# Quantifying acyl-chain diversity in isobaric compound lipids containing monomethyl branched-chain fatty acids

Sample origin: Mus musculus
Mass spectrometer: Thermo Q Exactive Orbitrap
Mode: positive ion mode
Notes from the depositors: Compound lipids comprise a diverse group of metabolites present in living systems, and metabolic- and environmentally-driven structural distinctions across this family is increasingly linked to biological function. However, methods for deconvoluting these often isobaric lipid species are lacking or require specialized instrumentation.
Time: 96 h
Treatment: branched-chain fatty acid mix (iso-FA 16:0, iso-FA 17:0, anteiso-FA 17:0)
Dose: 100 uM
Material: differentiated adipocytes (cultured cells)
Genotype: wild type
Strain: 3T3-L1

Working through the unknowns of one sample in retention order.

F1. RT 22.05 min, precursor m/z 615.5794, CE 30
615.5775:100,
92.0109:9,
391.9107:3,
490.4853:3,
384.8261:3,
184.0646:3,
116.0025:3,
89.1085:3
The ion is C38H76N2NaO2+. This ion alone may not settle the call.

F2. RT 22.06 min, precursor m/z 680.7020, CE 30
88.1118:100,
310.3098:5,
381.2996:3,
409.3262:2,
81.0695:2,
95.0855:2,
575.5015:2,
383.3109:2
Formula candidates: C43H90N3O2+, score 0.61. Assuming C43H90N3O2+: assigned ions: 310.3098 C20H40NO+, 88.1118 C5H14N+. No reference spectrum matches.

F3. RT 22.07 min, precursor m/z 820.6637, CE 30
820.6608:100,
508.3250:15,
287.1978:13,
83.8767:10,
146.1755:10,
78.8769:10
The ion is C47H91NNaO8+. This ion alone may not settle the call.

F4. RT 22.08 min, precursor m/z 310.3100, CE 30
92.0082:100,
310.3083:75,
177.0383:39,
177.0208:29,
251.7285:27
Best ion formula, uncertain: C20H40NO+. Some main peaks are unassigned, so the spectrum may be mixed.

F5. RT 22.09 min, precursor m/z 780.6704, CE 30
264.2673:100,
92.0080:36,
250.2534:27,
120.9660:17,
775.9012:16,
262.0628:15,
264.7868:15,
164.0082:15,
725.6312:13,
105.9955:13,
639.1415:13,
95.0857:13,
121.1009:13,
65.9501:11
C47H90NO7+; most likely C47H91NO8 as [M+H-H2O]+. No structure assigned.

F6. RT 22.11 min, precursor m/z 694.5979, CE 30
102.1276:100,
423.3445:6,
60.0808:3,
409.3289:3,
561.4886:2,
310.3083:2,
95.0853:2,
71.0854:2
Best ion formula, uncertain: C42H80NO6+. Likely class: Glycerolipids. The spectrum may be mixed.

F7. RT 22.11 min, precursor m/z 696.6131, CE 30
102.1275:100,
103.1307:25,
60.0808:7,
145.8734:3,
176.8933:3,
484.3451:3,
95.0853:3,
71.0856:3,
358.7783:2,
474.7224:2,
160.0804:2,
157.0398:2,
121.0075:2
Best ion formula, uncertain: C42H82NO6+. This scan alone may not settle the call.

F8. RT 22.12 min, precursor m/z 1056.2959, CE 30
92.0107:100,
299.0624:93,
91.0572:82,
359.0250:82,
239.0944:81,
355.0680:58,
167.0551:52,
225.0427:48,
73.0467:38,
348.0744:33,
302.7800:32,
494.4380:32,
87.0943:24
Likely siloxane background ion.

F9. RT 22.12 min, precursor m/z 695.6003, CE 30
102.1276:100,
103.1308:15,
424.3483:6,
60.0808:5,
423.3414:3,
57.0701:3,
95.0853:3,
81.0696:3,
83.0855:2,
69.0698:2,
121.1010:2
Best ion formula, uncertain: C42H80NO6+. Likely class: Glycerolipids. The selected precursor is its M+1 isotope peak. The spectrum may be mixed.

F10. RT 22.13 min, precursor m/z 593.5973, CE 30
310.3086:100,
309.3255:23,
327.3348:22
The ion is C38H77N2O2+.

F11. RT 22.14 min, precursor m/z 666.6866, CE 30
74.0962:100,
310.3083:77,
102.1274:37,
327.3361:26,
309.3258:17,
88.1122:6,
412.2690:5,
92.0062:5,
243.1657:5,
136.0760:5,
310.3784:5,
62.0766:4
Low-mass fragments fit 102.1274 C6H16N+, 88.1122 C5H14N+, 74.0962 C4H12N+. No confident formula. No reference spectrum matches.

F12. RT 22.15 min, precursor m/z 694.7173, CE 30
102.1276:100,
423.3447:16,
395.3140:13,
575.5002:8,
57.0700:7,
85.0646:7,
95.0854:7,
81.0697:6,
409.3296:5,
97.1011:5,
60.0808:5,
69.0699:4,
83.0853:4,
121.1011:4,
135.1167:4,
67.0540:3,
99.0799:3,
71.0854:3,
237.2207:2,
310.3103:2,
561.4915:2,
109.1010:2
Low-mass fragments fit 102.1276 C6H16N+, 95.0854 C7H11+, 85.0646 C5H9O+, 81.0697 C6H9+, 57.0700 C4H9+. Formula candidates: C44H92N3O2+, score 0.24. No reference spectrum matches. The spectrum may be mixed.

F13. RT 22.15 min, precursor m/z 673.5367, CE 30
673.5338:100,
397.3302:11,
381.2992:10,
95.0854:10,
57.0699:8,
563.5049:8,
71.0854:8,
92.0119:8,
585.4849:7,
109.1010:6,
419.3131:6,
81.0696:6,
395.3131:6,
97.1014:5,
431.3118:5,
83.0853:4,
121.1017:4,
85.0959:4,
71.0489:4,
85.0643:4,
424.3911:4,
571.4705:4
Best ion formula, uncertain: C40H74NaO6+.
Fragment ions: 673.5338 precursor | 571.4705 C37H63O4+ | 431.3118 C25H44NaO4+ | 419.3131 C24H44NaO4+ | 397.3302 C24H45O4+ | 395.3131 C22H44NaO4+ | 381.2992 C23H41O4+ | 121.1017 C9H13+ | 109.1010 C8H13+ | 97.1014 C7H13+ | 95.0854 C7H11+ | 85.0643 C5H9O+ | 83.0853 C6H11+ | 81.0696 C6H9+ | 71.0854 C5H11+ | 71.0489 C4H7O+ | 57.0699 C4H9+

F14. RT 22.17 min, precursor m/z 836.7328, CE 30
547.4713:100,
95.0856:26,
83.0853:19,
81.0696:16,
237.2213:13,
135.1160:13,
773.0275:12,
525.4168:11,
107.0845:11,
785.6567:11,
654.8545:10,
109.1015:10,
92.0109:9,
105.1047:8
Best ion formula, uncertain: C51H98NO7+.
Fragment ions: 547.4713 C35H63O4+ | 237.2213 C16H29O+ | 135.1160 C10H15+ | 109.1015 C8H13+ | 107.0845 C8H11+ | 95.0856 C7H11+ | 83.0853 C6H11+ | 81.0696 C6H9+

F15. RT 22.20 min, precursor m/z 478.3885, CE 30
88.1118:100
Best ion formula, uncertain: C29H52NO4+.
Fragment ions: 88.1118 C5H14N+

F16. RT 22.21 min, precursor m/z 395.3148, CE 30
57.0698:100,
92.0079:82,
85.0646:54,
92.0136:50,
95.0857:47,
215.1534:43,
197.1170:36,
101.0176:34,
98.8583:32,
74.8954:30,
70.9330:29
Best ion formula, uncertain: C24H43O4+. Possibly formed in the source. Some main peaks are unassigned, so the spectrum may be mixed.

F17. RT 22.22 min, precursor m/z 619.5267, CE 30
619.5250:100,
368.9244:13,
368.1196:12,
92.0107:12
The ion is C37H72NaO5+. This ion alone may not settle the call.

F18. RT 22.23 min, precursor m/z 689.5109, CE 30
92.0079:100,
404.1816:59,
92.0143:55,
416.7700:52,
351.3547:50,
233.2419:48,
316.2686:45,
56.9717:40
The ion is C40H74KO6+. This ion alone may not settle the call. Some main peaks are unassigned, so the spectrum may be mixed.

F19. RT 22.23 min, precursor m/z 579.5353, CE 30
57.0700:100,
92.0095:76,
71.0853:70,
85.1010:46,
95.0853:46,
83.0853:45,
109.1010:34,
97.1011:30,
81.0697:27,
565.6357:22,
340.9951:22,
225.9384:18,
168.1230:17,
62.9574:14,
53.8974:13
Low-mass fragments fit 109.1010 C8H13+, 97.1011 C7H13+, 95.0853 C7H11+, 85.1010 C6H13+, 83.0853 C6H11+, 81.0697 C6H9+, 71.0853 C5H11+, 57.0700 C4H9+. No confident formula. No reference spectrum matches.

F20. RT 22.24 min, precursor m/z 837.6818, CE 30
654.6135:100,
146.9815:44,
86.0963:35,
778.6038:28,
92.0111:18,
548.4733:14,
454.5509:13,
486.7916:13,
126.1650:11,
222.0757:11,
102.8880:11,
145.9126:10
Likely the lipid SM 42:1;O2 (C47H95N2O6P, [M+Na]+).
Fragment ions: 654.6135 C42H81NNaO2+ | 146.9815 C2H5NaO4P+ | 92.0111 C3H3NNaO+ | 86.0963 C5H12N+

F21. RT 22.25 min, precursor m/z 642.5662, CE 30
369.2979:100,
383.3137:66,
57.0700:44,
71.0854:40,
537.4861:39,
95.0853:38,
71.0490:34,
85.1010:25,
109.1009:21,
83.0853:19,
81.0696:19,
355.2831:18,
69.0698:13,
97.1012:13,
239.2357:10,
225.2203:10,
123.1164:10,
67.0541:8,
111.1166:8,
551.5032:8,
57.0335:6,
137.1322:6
The ion is C38H76NO6+. Likely class: Glycerolipids.
Fragment ions: 551.5032 C35H67O4+ loss of C3H9NO2 | 537.4861 C34H65O4+ | 383.3137 C23H43O4+ | 355.2831 C21H39O4+ | 239.2357 C16H31O+ | 225.2203 C15H29O+ | 137.1322 C10H17+ | 123.1164 C9H15+ | 111.1166 C8H15+ | 109.1009 C8H13+ | 97.1012 C7H13+ | 95.0853 C7H11+ | 85.1010 C6H13+ | 83.0853 C6H11+ | 81.0696 C6H9+ | 71.0854 C5H11+ | 71.0490 C4H7O+ | 69.0698 C5H9+ | 67.0541 C5H7+ | 57.0700 C4H9+ | 57.0335 C3H5O+

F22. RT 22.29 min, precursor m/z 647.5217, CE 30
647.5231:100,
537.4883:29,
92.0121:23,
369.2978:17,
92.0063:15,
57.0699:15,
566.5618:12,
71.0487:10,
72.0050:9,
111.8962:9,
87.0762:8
The ion is C38H72NaO6+. This ion alone may not settle the call.
